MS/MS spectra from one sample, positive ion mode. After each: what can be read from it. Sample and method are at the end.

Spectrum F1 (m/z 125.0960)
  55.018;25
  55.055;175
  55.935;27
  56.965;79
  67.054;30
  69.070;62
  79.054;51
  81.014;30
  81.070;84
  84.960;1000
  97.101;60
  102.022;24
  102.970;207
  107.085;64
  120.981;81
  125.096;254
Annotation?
C8H13O+; most likely C8H12O as [M+H]+. No structure assigned. Much of the strong signal is not assigned to this ion. tR 248 s.

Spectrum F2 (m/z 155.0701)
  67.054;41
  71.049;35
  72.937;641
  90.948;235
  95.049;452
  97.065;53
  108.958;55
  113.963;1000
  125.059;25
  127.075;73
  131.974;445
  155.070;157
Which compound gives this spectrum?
Ion formula C8H11O3+; adduct and structure open. Much of the strong signal is not assigned to this ion. tR 294 s.

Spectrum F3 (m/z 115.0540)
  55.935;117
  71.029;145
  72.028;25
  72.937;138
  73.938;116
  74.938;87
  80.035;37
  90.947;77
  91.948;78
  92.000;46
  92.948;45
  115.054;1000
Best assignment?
Reads as inorganic or metal-containing ion. This scan alone may not settle the call. tR 263 s.

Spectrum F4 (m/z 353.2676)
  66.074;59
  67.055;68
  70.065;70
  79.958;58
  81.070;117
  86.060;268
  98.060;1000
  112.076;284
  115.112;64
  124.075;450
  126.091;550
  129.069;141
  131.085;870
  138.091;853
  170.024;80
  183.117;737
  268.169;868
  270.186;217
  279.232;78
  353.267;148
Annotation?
Ion formula probably C21H37O4+. This scan alone may not settle the call. tR 268 s.

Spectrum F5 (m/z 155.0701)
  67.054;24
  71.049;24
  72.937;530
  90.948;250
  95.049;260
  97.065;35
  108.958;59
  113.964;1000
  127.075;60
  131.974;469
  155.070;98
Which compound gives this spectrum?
Ion formula C8H11O3+; adduct and structure open. Much of the strong signal is not assigned to this ion. tR 271 s.

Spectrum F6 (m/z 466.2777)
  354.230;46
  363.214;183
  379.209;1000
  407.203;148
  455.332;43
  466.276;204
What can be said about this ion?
Ion formula probably C23H41NNaO7+. This ion alone may not settle the call. tR 258 s.
Annotated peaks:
  466.276 = C23H41NNaO7+ precursor
  407.203 = C20H32NaO7+ (loss of C3H9N)
  379.209 = C19H32NaO6+ (loss of C4H9NO)
  363.214 = C19H32NaO5+ (loss of C4H9NO2)

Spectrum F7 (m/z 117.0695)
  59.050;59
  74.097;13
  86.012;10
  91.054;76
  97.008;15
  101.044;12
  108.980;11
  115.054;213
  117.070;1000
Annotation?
Ion formula C9H9+; adduct and structure open. This scan alone may not settle the call. tR 263 s.

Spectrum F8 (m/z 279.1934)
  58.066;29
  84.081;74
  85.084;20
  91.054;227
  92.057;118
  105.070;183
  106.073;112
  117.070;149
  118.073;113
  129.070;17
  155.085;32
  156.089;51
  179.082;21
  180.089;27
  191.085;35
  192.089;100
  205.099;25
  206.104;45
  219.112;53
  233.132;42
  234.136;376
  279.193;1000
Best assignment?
Ion formula C20H24N+; adduct and structure open. What was isolated is the M+1 isotope of that ion. tR 265 s.

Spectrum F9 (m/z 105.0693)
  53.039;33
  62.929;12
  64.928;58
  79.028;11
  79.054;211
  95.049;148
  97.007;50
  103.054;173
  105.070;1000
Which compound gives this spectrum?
Ion formula C8H9+; adduct and structure open. This scan alone may not settle the call. tR 264 s.

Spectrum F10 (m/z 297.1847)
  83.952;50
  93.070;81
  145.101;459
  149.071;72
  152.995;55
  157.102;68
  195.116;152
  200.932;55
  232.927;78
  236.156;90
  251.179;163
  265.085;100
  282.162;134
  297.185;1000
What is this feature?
Ion formula probably C20H25O2+. tR 274 s.
Annotated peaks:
  297.185 = C20H25O2+ precursor
  282.162 = C19H22O2+•
  251.179 = C19H23+ (loss of CH2O2)
  236.156 = C18H20+•
  195.116 = C15H15+ (loss of C5H10O2)
  157.102 = C12H13+ (loss of C8H12O2)
  145.101 = C11H13+ (loss of C9H12O2)
  93.070 = C7H9+
Ranked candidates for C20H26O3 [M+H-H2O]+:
  Aquilarabietic acid H, C=C(C)c1ccc2c(c1)C(O)CC1C(C)(C(=O)O)CCCC21C, p=6%
  CC1=C(C(=O)O)CCC2(C)c3ccc(C(C)(C)O)cc3CCC12, p=4%
  none of these, p=90%

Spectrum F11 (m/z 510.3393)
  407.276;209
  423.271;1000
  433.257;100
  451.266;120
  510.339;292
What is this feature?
Ion formula probably C26H49NNaO7+. tR 290 s.
Annotated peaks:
  510.339 = C26H49NNaO7+ precursor
  451.266 = C23H40NaO7+ (loss of C3H9N)
  423.271 = C22H40NaO6+ (loss of C4H9NO)
  407.276 = C22H40NaO5+ (loss of C4H9NO2)

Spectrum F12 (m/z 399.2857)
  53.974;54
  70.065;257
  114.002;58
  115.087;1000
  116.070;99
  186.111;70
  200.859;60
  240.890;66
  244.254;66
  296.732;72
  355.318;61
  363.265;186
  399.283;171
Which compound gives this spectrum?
Precursor loses 2 H2O to 363.265. By mass alone: 116.070 C5H10NO2+, 115.087 C5H11N2O+, 70.065 C4H8N+. Possible markers: 70.065 (proline immonium). Tentative formulas, best first: C21H39N2O5+ (score 0.12, explains 43%). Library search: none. tR 254 s.

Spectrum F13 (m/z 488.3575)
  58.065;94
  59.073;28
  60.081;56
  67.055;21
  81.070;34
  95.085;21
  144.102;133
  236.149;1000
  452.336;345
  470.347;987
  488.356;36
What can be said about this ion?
Ion formula probably C26H50NO7+. tR 290 s.
Annotated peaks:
  488.356 = C26H50NO7+ precursor
  470.347 = C26H48NO6+ (loss of H2O)
  452.336 = C26H46NO5+ (loss of 2 H2O)
  236.149 = C10H22NO5+
  144.102 = C7H14NO2+
  60.081 = C3H10N+
  58.065 = C3H8N+

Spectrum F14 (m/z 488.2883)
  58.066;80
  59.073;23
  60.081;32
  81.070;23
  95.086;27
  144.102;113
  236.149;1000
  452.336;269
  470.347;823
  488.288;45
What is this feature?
By mass alone: 144.102 C7H14NO2+, 58.066 C3H8N+. Formula: undetermined. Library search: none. tR 288 s.

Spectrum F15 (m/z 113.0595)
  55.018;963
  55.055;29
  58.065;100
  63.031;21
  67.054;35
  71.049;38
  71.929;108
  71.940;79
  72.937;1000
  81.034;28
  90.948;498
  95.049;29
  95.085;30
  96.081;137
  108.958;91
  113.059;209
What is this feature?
Ion formula C6H9O2+; adduct and structure open. This scan alone may not settle the call. Much of the strong signal is not assigned to this ion. tR 283 s.

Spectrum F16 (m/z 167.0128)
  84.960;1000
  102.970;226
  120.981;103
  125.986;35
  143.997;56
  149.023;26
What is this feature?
Reads as inorganic or metal-containing ion. tR 253 s.

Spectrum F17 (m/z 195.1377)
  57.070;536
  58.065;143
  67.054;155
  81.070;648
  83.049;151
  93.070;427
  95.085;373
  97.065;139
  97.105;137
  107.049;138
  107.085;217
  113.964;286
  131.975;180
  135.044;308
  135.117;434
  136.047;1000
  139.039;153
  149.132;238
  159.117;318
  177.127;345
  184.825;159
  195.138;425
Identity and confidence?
Ion formula C12H19O2+; adduct and structure open. tR 286 s.
Annotated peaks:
  195.138 = C12H19O2+ precursor
  177.127 = C12H17O+ (loss of H2O)
  159.117 = C12H15+ (loss of 2 H2O)
  149.132 = C11H17+ (loss of CH2O2)
  135.117 = C10H15+ (loss of C2H4O2)
  107.085 = C8H11+ (loss of C4H8O2)
  107.049 = C7H7O+ (loss of C5H12O)
  97.065 = C6H9O+ (loss of C6H10O)
  95.085 = C7H11+ (loss of C5H8O2)
  93.070 = C7H9+ (loss of C5H10O2)
  83.049 = C5H7O+ (loss of C7H12O)
  81.070 = C6H9+ (loss of C6H10O2)
  67.054 = C5H7+ (loss of C7H12O2)
  57.070 = C4H9+ (loss of C8H10O2)

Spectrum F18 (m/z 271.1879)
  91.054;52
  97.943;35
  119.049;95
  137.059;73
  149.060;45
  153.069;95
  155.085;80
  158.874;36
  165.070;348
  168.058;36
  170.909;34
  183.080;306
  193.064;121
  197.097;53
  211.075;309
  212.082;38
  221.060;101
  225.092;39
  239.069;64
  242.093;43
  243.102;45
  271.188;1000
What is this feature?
Ion formula probably C13H28NaO4+. This ion alone may not settle the call. tR 276 s.

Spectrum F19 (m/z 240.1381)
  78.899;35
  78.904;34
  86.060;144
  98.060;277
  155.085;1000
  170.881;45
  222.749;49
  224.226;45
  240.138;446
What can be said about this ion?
C16H18NO+; most likely C16H17NO as [M+H]+. No structure assigned. tR 289 s.
Annotated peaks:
  240.138 = C16H18NO+ precursor
  155.085 = C12H11+ (loss of C4H7NO)
  98.060 = C5H8NO+ (loss of C11H10)
  86.060 = C4H8NO+ (loss of C12H10)
Ranked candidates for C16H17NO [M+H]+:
  1-(2-naphthalen-1-ylethyl)pyrrolidin-2-one, O=C1CCCN1CCc1cccc2ccccc12, p=20%
  1-(2-naphthalen-2-ylethyl)pyrrolidin-2-one, O=C1CCCN1CCc1ccc2ccccc2c1, p=17%
  none of these, p=63%

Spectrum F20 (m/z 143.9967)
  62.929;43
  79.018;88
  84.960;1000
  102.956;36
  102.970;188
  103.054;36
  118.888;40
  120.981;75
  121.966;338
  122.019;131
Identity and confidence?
Reads as inorganic or metal-containing ion. tR 259 s.

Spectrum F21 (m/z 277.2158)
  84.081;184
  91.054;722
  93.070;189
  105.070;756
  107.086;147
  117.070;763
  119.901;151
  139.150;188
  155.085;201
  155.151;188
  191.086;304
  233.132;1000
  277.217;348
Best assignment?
By mass alone: 117.070 C9H9+, 107.086 C8H11+, 105.070 C8H9+, 91.054 C7H7+, 84.081 C5H10N+. Possible markers: 91.054 (benzyl or tropylium), 84.081 (lysine or pipecolate immonium). Formula: undetermined. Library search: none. tR 267 s.

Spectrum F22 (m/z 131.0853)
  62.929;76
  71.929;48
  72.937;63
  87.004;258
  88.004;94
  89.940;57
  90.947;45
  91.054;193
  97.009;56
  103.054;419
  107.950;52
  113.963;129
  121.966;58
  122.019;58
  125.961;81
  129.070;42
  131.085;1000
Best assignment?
Ion formula probably C10H11+. tR 293 s.

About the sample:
Source given for the study: environmental samples
MS platform: Q Exactive
Preparation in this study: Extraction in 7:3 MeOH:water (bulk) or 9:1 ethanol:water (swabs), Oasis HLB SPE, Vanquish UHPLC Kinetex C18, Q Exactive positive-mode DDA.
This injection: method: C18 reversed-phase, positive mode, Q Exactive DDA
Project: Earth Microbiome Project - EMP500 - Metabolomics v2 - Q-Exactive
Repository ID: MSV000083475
